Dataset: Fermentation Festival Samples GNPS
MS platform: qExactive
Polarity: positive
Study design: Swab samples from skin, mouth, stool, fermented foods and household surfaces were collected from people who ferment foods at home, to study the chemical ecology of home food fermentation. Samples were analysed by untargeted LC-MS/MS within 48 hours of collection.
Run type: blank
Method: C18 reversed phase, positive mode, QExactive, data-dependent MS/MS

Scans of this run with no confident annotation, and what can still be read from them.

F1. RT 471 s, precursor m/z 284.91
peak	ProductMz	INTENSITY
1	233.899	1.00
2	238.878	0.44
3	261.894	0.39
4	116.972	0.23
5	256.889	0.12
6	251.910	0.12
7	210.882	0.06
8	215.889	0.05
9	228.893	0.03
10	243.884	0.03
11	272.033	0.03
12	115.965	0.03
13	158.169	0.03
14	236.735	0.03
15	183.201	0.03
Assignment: Likely inorganic or metal-containing ion. Estimated probability 0.80.

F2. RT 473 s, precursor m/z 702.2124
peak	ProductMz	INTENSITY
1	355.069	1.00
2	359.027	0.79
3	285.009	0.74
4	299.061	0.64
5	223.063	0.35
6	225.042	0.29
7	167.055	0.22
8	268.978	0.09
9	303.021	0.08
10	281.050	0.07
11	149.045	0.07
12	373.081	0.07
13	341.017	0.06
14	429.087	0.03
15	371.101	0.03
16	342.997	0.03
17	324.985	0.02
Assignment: Likely siloxane background ion. Estimated probability 0.95.

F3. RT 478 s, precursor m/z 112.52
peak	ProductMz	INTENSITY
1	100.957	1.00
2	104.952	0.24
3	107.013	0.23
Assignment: Likely inorganic or metal-containing ion. Estimated probability 0.80.

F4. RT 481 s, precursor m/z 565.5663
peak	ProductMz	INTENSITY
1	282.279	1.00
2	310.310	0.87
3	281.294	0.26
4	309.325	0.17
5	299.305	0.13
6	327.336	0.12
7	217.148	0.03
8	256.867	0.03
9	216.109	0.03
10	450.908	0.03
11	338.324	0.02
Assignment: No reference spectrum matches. No confident formula.

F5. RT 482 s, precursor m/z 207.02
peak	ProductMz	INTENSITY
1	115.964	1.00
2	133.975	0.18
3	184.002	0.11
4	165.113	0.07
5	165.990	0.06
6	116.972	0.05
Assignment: Likely inorganic or metal-containing ion. Estimated probability 0.80.

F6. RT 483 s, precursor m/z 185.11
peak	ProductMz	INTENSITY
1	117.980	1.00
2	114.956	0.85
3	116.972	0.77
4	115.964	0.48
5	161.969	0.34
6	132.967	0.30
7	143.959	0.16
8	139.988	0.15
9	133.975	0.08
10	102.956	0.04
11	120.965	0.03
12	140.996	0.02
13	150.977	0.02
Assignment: Likely inorganic or metal-containing ion. Estimated probability 0.80.

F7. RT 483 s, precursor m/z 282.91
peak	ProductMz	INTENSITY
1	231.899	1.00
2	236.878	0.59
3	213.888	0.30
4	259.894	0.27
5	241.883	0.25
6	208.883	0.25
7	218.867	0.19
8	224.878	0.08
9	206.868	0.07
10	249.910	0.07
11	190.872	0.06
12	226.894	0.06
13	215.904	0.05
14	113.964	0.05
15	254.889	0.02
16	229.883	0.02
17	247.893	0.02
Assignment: Likely inorganic or metal-containing ion. Estimated probability 0.80.

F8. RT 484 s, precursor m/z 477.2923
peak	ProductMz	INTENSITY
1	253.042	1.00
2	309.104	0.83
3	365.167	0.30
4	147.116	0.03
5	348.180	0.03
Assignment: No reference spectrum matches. No confident formula.

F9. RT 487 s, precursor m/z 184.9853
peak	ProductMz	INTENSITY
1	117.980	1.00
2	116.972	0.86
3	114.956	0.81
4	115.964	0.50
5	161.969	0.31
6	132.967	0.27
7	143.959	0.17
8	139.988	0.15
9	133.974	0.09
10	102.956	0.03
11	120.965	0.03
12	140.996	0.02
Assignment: Likely inorganic or metal-containing ion. Estimated probability 0.80.

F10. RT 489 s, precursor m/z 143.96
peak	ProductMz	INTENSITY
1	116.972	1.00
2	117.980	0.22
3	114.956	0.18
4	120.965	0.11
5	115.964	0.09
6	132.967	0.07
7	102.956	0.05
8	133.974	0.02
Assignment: Likely inorganic or metal-containing ion. Estimated probability 0.80.

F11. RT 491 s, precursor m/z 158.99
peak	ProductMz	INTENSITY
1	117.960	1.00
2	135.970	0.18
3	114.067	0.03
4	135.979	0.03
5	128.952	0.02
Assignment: Likely inorganic or metal-containing ion. Estimated probability 0.80.

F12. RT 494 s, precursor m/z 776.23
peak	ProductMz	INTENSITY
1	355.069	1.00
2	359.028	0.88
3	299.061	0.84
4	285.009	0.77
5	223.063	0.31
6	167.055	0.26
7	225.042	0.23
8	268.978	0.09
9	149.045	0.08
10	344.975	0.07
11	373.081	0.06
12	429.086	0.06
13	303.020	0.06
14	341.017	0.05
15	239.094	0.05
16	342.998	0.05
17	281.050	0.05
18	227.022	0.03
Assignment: Likely siloxane background ion. Estimated probability 0.95.

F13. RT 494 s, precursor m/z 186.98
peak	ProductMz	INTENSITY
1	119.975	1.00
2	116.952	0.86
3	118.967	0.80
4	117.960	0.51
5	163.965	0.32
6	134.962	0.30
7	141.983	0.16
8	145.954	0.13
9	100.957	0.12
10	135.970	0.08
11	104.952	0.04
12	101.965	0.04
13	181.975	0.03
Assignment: Likely inorganic or metal-containing ion. Estimated probability 0.80.

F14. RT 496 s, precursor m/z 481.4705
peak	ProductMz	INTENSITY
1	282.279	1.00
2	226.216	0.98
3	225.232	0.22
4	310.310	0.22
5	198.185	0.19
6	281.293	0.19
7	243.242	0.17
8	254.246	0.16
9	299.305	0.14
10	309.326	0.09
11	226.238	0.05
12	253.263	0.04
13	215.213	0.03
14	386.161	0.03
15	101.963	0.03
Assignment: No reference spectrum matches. No confident formula.

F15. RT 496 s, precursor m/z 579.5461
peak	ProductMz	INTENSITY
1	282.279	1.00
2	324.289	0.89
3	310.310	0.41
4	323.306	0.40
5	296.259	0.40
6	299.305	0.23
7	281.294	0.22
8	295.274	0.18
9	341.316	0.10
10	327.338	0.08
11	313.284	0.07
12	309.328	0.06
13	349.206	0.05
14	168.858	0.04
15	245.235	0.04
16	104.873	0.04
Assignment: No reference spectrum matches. No confident formula.
